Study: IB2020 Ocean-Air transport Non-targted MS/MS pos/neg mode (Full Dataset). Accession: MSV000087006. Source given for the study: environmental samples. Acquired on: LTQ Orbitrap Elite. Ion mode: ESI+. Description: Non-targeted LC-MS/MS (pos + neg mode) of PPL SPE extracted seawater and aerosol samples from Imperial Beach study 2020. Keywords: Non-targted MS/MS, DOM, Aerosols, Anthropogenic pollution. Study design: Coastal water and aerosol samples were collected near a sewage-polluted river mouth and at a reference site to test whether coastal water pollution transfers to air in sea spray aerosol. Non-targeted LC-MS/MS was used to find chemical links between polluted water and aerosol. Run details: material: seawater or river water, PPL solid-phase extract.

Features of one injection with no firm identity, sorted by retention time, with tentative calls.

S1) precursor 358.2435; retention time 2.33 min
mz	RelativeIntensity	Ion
341.2621	26
341.0783	6
340.2537	24
340.1706	12
340.1332	20
340.0975	8
323.2491	11
322.2449	6
322.1269	10
313.1845	97	C13H29O8+ (C2H7N lost)
294.0959	7
285.1435	13
280.1169	7
269.1579	9	C11H25O7+ (C4H11NO lost)
251.1482	6
245.2040	27
244.2008	59
239.1465	7
228.1775	18
227.1742	30
225.1313	9
209.1636	6
207.1218	16
195.1221	20	C8H19O5+ (C7H17NO3 lost)
177.1116	11	C8H17O4+ (C7H19NO4 lost)
163.0959	33	C7H15O4+ (C8H21NO4 lost)
151.0957	48	C6H15O4+
145.0853	48	C7H13O3+
133.0852	91	C6H13O3+
131.1173	12
119.0695	9	C5H11O3+
114.0905	13
107.0697	13	C4H11O3+
101.0591	100	C5H9O2+
89.0592	65	C4H9O2+
87.0435	6	C4H7O2+
What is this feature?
Likely formula C15H32O8 ([M+NH4]+, ion C15H36NO8+).

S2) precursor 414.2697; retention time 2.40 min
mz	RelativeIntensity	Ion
414.2686	100	precursor
352.2321	1	C16H34NO7+ (C2H6O2 lost)
308.2059	9	C14H30NO6+ (C4H10O3 lost)
264.1799	9	C12H26NO5+ (C6H14O4 lost)
220.1538	12	C10H22NO4+ (C8H18O5 lost)
176.1276	19	C8H18NO3+
132.1015	4	C6H14NO2+
114.0909	3	C6H12NO+
What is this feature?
Likely formula C18H39NO9 ([M+H]+, ion C18H40NO9+).
Chance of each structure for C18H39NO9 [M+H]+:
- OCCOCCOCCNCCOCCOCCOCCOCCOCCO, p=0.19
- OCCOCCOCCN(CCOCCOCCO)CCOCCOCCO, p=0.11
- OCCOCCOCCOCCOCCN(CCOCCO)CCOCCO (in silico), p=0.03
- something else, p=0.67

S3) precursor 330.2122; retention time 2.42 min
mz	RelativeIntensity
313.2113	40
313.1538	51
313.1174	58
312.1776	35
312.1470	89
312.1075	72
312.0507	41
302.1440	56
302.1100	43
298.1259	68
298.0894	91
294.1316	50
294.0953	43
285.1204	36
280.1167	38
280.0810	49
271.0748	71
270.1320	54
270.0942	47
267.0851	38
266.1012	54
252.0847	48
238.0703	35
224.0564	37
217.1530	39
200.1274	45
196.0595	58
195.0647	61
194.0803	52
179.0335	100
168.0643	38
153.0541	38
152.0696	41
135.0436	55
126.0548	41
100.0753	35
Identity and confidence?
Best ion formula, uncertain: C13H32NO8+. This ion alone may not settle the call.

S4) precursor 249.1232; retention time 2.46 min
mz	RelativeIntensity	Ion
249.1228	80	precursor
231.1122	100	C13H15N2O2+ (H2O lost)
Best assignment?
Likely formula C13H16N2O3 ([M+H]+, ion C13H17N2O3+). A better scan would help confirm this.
Chance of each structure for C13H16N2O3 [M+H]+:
- COc1ccc(C(O)c2nccn2C)cc1OC, p=0.09
- (2,4-dimethoxyphenyl)-(1-methylimidazol-2-yl)methanol, COc1ccc(C(O)c2nccn2C)c(OC)c1, p=0.03
- something else, p=0.88

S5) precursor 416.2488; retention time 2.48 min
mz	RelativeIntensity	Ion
265.1834	4
239.1481	100	C10H23O6+ (C7H15NO4 lost)
221.1566	4
177.1116	5	C8H17O4+
133.0854	21	C6H13O3+
132.1014	6
89.0592	10	C4H9O2+
What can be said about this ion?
Likely formula C17H34O10 ([M+NH4]+, ion C17H38NO10+).

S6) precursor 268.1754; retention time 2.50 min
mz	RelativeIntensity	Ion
251.1343	6
251.1113	7
250.1449	5
250.1063	43
250.0712	10
236.1281	5
236.1097	4
236.0906	18
232.0953	6
223.1171	61	C9H19O6+ (C2H7N lost)
222.1477	5
222.1119	10
222.0749	5
218.0820	4
208.0951	9
208.0601	5
194.0816	4
191.0907	5	C8H15O5+ (C3H11NO lost)
190.0859	6
163.0961	16	C7H15O4+ (C4H11NO2 lost)
133.0858	5	C6H13O3+ (C5H13NO3 lost)
117.0541	100	C5H9O3+ (C6H17NO3 lost)
Which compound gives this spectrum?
Likely formula C11H22O6 ([M+NH4]+, ion C11H26NO6+). A better scan would help confirm this.

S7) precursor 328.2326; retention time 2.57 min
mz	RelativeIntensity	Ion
284.1783	10
283.1746	84	C12H27O7+ (C2H7N lost)
239.1485	10	C10H23O6+ (C4H11NO lost)
195.1223	8	C8H19O5+ (C6H15NO2 lost)
177.1118	34	C8H17O4+ (C6H17NO3 lost)
151.0962	5	C6H15O4+ (C8H19NO3 lost)
134.0889	6
133.0856	100	C6H13O3+ (C8H21NO4 lost)
107.0699	8	C4H11O3+
89.0593	75	C4H9O2+
Which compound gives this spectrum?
Tentatively CCOCCOCCOCCOCCOCCOCCO (C14H30O7, [M+NH4]+).
Chance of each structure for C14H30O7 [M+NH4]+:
- CCOCCOCCOCCOCCOCCOCCO, p=0.62
- something else, p=0.38

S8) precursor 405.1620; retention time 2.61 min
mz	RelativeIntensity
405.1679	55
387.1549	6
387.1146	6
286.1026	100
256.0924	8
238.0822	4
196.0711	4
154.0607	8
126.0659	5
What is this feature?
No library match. Formula candidates: C15H25N4O9+ (73% of fragment height). Low-mass fragments fit 154.0607 C6H8N3O2+.

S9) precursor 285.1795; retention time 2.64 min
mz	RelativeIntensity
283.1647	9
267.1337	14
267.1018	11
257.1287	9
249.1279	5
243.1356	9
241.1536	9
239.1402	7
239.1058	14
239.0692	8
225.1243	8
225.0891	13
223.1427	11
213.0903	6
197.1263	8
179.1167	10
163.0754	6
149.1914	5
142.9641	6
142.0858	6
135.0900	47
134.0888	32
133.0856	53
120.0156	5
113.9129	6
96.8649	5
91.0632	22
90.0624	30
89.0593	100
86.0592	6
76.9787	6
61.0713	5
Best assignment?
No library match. Formula: undetermined. Low-mass fragments fit 142.0858 C7H12NO2+, 133.0856 C6H13O3+, 89.0593 C4H9O2+.

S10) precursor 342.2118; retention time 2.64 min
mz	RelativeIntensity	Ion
325.1456	5
324.1442	9
324.1063	9
310.0904	4
298.1555	5
297.1536	52	C12H25O8+ (C2H7N lost)
296.1115	5
282.0953	5
279.1435	8	C12H23O7+ (C2H9NO lost)
278.1006	6
269.1585	25	C11H25O7+ (C3H7NO lost)
251.1482	19	C11H23O6+ (C3H9NO2 lost)
239.1490	5
235.1165	7
207.1221	8	C9H19O5+ (C5H13NO3 lost)
195.1222	7	C8H19O5+ (C6H13NO3 lost)
191.0911	13
177.1116	38	C8H17O4+ (C6H15NO4 lost)
175.0961	28	C8H15O4+ (C6H17NO4 lost)
165.1113	8	C7H17O4+ (C7H15NO4 lost)
163.0960	19	C7H15O4+ (C7H17NO4 lost)
151.0954	4	C6H15O4+ (C8H17NO4 lost)
147.0647	25	C6H11O4+ (C8H21NO4 lost)
133.0854	65	C6H13O3+
131.0698	40	C6H11O3+
107.0697	8	C4H11O3+
103.0751	5	C5H11O2+
103.0385	100	C4H7O3+
89.0592	50	C4H9O2+
87.0436	14	C4H7O2+
Annotation?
[M+NH4]+ of C14H28O8; a weak lead is CCOC(=O)COCCOCCOCCOCCOCCO or something close to it.
Chance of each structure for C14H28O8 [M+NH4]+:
- CCOC(=O)COCCOCCOCCOCCOCCO, p=0.42
- something else, p=0.58

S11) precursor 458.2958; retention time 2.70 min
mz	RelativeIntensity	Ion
458.2945	100	precursor
396.2568	1	C18H38NO8+ (C2H6O2 lost)
353.2361	1
352.2320	5	C16H34NO7+ (C4H10O3 lost)
309.2091	1
308.2060	8	C14H30NO6+ (C6H14O4 lost)
265.1832	2
264.1798	13	C12H26NO5+ (C8H18O5 lost)
221.1577	1
220.1537	13	C10H22NO4+
177.1313	1
176.1276	12	C8H18NO3+
132.1015	2	C6H14NO2+
114.0909	4	C6H12NO+
89.0592	1	C4H9O2+
70.0648	1	C4H8N+
Annotation?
Likely formula C20H43NO10 ([M+H]+, ion C20H44NO10+).
Chance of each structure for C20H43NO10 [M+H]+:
- OCCOCCOCCOCCNCCOCCOCCOCCOCCOCCO, p=0.26
- OCCOCCOCCOCCN(CCOCCOCCO)CCOCCOCCO (in silico), p=0.03
- OCCOCCOCCOCCN(CCOCCO)CCOCCOCCOCCO (in silico), p=0.03
- something else, p=0.68

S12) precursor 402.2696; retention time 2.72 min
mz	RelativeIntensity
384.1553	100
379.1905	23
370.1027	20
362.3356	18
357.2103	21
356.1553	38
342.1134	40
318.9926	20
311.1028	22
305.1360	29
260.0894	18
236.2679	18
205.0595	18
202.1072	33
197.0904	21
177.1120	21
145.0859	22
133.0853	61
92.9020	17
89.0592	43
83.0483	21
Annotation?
Best ion formula, uncertain: C17H40NO9+.

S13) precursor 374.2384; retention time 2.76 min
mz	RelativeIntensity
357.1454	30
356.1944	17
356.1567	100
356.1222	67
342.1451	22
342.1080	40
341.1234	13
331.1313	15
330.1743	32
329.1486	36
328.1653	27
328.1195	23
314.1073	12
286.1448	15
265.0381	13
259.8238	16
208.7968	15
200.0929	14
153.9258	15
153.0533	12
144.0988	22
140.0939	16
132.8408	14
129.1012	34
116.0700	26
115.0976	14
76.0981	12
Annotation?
Ion formula C15H36NO9+; adduct and structure open. A better scan would help confirm this.

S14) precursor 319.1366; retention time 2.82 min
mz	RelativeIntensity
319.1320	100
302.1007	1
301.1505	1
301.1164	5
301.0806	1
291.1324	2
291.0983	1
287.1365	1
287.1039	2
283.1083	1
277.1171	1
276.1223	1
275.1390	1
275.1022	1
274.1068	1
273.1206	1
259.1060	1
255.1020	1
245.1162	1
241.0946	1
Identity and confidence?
Likely calcium adduct ion: CaC12H27N2O3S+.

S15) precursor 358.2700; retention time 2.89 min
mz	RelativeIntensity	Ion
358.2687	100	precursor
341.2426	14	C18H33N2O4+ (NH3 lost)
340.2570	7
340.1318	1
322.2478	3	C18H32N3O2+ (2 H2O lost)
245.1855	18	C12H25N2O3+ (C6H11NO lost)
228.1590	7	C12H22NO3+ (C6H14N2O lost)
227.1751	5	C12H23N2O2+ (C6H13NO2 lost)
209.1642	2	C12H21N2O+ (C6H15NO3 lost)
133.0857	1
132.1017	1	C6H14NO2+
114.0909	2	C6H12NO+
89.0598	1
Which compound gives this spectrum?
[M+H]+ of C18H35N3O4, probably 6-[6-(6-aminohexanoylamino)hexanoylamino]hexanoic acid, NCCCCCC(=O)NCCCCCC(=O)NCCCCCC(=O)O.
Chance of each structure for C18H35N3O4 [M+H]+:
- 6-[6-(6-aminohexanoylamino)hexanoylamino]hexanoic acid, NCCCCCC(=O)NCCCCCC(=O)NCCCCCC(=O)O, p=0.78
- something else, p=0.22

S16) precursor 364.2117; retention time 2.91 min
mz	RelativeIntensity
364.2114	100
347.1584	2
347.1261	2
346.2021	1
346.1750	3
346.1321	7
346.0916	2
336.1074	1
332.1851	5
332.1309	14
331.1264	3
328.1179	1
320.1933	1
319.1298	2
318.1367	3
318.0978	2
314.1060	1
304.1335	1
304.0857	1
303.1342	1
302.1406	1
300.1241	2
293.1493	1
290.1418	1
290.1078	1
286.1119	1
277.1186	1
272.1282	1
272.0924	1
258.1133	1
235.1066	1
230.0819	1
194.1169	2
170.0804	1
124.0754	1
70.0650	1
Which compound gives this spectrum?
Best ion formula, uncertain: C20H30NO5+.
